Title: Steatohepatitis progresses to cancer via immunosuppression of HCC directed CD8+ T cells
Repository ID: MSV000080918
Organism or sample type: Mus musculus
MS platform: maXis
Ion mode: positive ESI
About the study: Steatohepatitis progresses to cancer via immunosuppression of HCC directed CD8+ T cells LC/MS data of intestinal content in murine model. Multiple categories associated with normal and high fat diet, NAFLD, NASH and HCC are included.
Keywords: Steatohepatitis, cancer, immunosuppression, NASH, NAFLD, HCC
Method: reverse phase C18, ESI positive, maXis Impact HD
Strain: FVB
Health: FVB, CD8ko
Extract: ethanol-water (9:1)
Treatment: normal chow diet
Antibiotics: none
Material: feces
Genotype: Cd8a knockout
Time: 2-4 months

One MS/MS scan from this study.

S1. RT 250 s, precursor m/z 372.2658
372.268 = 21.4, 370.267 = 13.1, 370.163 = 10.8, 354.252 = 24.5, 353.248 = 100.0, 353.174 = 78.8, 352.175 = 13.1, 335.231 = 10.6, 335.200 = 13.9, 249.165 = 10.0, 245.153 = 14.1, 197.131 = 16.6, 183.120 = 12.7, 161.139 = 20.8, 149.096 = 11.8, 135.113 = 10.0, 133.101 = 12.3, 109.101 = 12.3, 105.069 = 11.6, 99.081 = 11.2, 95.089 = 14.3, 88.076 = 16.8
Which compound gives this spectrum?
Fragments with one fitting formula: 161.139 C6H17N4O+, 133.101 C10H13+, 109.101 C8H13+, 99.081 C6H11O+, 88.076 C4H10NO+. No formula scored well. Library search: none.
